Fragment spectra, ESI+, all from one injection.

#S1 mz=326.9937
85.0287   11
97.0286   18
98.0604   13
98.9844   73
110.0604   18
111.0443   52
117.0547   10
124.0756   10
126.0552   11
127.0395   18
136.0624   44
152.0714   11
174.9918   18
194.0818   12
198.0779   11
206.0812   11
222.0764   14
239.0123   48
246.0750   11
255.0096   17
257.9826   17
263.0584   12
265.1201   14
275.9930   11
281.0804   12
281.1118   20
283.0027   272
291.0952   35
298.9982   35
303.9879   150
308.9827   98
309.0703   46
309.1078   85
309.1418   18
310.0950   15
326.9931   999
Best ion formula, uncertain: C13H9Cl2N2O4+. Elutes at 0.9 min.

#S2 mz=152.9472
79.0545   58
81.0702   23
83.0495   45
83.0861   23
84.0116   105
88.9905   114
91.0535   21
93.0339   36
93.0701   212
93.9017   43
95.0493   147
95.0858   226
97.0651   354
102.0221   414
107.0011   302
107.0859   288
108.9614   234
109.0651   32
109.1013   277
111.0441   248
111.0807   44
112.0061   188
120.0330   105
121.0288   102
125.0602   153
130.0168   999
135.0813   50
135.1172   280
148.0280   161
No annotation. Elutes at 0.6 min.

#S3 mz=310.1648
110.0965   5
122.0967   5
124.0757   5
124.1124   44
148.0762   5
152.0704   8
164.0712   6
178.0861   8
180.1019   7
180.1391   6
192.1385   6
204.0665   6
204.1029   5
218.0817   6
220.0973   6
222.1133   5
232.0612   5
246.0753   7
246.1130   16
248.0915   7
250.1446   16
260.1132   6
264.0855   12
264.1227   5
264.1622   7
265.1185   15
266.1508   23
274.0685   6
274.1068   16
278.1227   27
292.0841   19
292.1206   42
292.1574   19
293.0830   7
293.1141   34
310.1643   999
Best ion formula, uncertain: C16H24NO5+. Elutes at 0.7 min.

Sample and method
Source given for the study: environmental samples
Acquired on: Q-Exactive
Study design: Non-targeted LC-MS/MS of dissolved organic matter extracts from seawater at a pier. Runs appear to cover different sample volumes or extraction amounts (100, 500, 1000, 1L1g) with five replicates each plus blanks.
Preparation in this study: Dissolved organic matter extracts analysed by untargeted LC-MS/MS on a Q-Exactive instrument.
Method: Q-Exactive LC-MS/MS
Material: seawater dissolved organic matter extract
Title: DOM Scripps Pier - 02162016
MassIVE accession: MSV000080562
